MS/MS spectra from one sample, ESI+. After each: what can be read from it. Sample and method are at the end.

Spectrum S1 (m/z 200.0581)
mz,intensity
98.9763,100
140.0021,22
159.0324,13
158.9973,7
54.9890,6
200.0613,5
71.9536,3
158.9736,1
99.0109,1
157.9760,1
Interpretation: Reads as calcium adduct ion (CaC7H14NO3+). Retention time: 17.8 min.

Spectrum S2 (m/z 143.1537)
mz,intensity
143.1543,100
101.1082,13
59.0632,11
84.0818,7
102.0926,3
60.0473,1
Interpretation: C8H19N2+; most likely C8H18N2 as [M+H]+. No structure assigned. Retention time: 17.8 min.

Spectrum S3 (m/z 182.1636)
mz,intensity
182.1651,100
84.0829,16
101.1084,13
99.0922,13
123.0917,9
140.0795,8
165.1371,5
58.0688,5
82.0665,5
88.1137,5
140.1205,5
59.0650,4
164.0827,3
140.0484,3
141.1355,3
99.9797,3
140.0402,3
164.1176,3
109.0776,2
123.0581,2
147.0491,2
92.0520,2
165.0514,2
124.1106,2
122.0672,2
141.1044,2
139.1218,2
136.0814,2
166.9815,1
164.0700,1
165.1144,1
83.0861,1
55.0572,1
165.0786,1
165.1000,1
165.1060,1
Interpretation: C10H20N3+; most likely C10H19N3 as [M+H]+. No structure assigned. Retention time: 17.8 min.

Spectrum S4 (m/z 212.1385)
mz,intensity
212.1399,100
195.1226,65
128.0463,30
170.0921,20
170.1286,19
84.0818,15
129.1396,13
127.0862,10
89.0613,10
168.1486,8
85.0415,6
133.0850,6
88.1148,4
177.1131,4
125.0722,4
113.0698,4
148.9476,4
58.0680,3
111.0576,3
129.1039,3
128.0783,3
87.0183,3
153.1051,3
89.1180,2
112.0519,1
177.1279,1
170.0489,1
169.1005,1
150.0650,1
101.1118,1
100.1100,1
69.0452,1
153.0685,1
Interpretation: Neutral losses: C2H2O to 170.1286, C3H6 to 170.0921, CO2 to 168.1486. Small ions: 129.1396 C7H17N2+, 84.0818 C5H10N+. Commonly read as 84.0818 (lysine or pipecolate immonium), though other structures fit. Retention time: 17.9 min.

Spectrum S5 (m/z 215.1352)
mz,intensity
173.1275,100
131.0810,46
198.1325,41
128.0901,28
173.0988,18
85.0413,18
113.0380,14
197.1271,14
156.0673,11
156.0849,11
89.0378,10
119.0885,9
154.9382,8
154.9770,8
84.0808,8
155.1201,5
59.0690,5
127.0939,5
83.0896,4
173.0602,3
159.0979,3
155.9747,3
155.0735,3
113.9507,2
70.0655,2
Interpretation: Unknown. Retention time: 17.9 min.

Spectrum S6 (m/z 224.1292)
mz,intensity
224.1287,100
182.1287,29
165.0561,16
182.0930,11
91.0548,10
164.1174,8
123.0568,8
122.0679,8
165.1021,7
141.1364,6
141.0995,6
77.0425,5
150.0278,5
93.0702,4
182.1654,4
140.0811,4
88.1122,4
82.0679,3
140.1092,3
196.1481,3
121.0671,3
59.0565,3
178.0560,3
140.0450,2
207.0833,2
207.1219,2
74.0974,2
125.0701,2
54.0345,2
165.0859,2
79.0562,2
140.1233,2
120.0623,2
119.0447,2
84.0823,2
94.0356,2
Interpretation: Best ion formula, uncertain: C12H18NO3+. Retention time: 17.9 min.

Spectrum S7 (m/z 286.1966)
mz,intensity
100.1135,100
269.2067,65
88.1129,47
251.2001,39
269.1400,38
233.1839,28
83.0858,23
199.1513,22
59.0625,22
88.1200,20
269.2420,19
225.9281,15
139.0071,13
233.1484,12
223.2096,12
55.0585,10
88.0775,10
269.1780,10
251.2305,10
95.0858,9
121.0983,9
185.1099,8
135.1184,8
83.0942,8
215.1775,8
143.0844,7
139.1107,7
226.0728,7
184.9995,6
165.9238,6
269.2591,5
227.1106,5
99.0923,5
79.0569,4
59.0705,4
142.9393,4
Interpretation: Small ions: 95.0858 C7H11+, 88.1129 C5H14N+, 83.0858 C6H11+. Retention time: 17.9 min.

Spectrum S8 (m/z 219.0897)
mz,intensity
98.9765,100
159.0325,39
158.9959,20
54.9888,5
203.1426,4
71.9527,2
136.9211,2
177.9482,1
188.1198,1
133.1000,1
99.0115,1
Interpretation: Likely metal adduct ion. Retention time: 18.0 min.

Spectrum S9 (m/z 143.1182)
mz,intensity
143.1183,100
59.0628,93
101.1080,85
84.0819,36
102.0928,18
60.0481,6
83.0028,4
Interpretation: Best ion formula, uncertain: C7H15N2O+. The call may need more than this one scan. Retention time: 18.0 min.

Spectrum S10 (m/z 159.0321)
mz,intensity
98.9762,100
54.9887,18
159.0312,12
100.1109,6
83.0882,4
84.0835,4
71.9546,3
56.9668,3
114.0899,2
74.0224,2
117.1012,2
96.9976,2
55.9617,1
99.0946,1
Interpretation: Likely inorganic or metal-containing ion. Retention time: 18.0 min.

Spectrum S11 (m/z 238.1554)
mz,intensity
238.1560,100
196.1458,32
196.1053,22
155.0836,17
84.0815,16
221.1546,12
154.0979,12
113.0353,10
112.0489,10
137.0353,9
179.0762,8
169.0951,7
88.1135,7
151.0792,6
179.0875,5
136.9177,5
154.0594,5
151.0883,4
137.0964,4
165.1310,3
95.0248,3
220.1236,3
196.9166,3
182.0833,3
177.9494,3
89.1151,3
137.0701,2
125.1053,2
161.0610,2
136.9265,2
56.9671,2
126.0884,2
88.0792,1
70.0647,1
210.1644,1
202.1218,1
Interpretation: Best ion formula, uncertain: C12H20N3O2+. Another ion of the same compound would help confirm this. Retention time: 18.0 min.

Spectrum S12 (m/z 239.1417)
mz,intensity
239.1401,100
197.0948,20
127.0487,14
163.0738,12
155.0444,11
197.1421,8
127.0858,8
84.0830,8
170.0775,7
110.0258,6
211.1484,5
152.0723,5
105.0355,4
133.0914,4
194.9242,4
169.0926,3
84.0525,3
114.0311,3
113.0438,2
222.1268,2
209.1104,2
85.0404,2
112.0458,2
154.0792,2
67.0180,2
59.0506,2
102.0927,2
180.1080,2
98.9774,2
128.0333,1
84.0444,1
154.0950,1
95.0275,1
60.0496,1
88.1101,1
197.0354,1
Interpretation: Neutral losses: C3H6 to 197.0948. Small ions: 85.0404 C3H5N2O+. Retention time: 18.0 min.

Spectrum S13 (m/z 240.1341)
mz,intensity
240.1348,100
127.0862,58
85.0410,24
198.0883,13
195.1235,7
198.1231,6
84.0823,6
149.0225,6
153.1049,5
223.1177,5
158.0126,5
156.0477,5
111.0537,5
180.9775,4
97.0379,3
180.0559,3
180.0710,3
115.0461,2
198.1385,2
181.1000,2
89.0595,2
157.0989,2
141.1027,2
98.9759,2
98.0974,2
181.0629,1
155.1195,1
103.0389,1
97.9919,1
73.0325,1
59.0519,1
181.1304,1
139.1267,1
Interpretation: Neutral losses: C2H2O to 198.1231, C3H6 to 198.0883. Retention time: 18.0 min.

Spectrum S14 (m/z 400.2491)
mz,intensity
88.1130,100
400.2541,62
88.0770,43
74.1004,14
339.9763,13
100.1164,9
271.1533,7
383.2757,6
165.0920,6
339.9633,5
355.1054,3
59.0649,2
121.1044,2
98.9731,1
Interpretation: Small ions: 165.0920 C10H13O2+, 88.1130 C5H14N+. Retention time: 18.0 min.

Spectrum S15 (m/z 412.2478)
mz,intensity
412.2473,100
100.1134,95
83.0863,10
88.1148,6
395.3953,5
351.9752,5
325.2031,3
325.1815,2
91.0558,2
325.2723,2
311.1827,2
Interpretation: Best ion formula, uncertain: C25H34NO4+. This scan alone may not settle the call. Retention time: 18.0 min.

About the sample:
Sample origin: Homo sapiens
Study design: Plasma untargeted metabolomics and lipidomics of scleroderma patients at low or high risk of pulmonary arterial hypertension (PAH) compared with healthy controls. High-risk patients underwent catheterization and were classed as normal, borderline or PAH. Blood was drawn at rest and at peak exercise.
Treatment: rest
Method: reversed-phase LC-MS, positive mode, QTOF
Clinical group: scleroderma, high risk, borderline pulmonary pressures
Material: plasma
Title: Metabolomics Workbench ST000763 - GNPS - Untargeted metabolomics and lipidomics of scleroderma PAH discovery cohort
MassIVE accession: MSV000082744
